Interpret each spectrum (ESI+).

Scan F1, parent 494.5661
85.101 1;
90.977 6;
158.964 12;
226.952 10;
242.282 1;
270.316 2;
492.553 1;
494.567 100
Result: Likely inorganic or metal-containing ion. This scan alone may not settle the call. (p = 0.64). Elutes at 12.2 min.

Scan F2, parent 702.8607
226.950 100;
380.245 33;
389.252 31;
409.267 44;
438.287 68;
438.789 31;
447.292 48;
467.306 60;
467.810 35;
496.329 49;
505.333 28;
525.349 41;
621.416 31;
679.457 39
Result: Reads as salt cluster ion (C7H14O21P2Na9+). This scan alone may not settle the call. (p = 0.79). Elutes at 12.0 min.

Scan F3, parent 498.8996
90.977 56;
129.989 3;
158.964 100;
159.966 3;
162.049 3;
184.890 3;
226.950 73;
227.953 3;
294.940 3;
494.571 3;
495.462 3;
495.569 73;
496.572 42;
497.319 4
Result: Likely inorganic or metal-containing ion. (p = 0.80). Elutes at 12.1 min.

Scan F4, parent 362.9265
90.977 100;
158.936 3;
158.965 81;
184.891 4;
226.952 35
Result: Likely inorganic or metal-containing ion. (p = 0.80). Elutes at 12.2 min.

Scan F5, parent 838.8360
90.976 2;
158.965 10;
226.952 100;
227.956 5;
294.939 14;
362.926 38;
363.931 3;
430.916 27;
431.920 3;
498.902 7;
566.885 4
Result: Reads as salt cluster ion (C12H8O20F6Na11+). (p = 0.89). Elutes at 12.2 min.

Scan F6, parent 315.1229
84.959 10;
105.033 41 C7H5O+ benzoyl;
149.060 100 C9H9O2+ (*CCOC(=O)c1ccccc1);
150.063 9;
156.892 6;
174.900 21;
192.911 22;
202.893 4;
210.921 15;
220.905 5;
236.879 4;
248.900 9;
266.911 8;
284.919 4
Result: Likely Diethylene glycol dibenzoate, O=C(OCCOCCOC(=O)c1ccccc1)c1ccccc1 (C18H18O5, [M+H]+). (p = 0.71). Elutes at 12.5 min.
Chance of each structure for C18H18O5 [M+H]+: Diethylene glycol dibenzoate, O=C(OCCOCCOC(=O)c1ccccc1)c1ccccc1, p=0.71 | something else, p=0.29

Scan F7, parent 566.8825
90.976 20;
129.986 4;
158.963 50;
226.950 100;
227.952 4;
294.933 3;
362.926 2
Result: Likely inorganic or metal-containing ion. (p = 0.80). Elutes at 11.7 min.

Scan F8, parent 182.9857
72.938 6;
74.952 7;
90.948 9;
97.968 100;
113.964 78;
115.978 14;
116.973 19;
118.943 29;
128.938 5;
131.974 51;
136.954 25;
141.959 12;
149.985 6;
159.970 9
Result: Likely inorganic or metal-containing ion. (p = 0.80). Elutes at 12.4 min.

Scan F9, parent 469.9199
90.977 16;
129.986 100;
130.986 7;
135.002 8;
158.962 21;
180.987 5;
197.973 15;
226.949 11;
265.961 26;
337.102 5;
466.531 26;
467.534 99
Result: Likely inorganic or metal-containing ion. (p = 0.80). Elutes at 11.7 min.

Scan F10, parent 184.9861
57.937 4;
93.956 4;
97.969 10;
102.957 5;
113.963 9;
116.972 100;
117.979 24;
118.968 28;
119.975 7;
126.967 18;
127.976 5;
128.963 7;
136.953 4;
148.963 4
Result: Likely inorganic or metal-containing ion. (p = 0.80). Elutes at 12.3 min.

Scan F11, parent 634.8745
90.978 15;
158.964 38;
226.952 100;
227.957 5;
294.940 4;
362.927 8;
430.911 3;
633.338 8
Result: Likely inorganic or metal-containing ion. (p = 0.80). Elutes at 12.1 min.

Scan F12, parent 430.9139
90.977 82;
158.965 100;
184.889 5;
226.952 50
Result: Likely inorganic or metal-containing ion. (p = 0.80). Elutes at 12.2 min.

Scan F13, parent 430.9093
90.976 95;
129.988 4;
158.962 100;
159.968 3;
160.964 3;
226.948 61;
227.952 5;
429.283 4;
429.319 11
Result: Likely inorganic or metal-containing ion. (p = 0.80). Elutes at 11.6 min.

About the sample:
Organism or sample type: Homo sapiens
Acquired on: impact
Study design: Fecal metabolomics of children and adolescents with type 1 diabetes compared with healthy controls. Stool extracts were analysed by untargeted LC-MS/MS, with solvent, resuspension and no-injection blanks and standard mixes as controls.
This injection: clinical group: healthy; extract: methanol-water (1:1); method: C18 reverse phase, positive ESI, Bruker Maxis Impact; material: feces
Dataset: SEED Grants - - Fecal
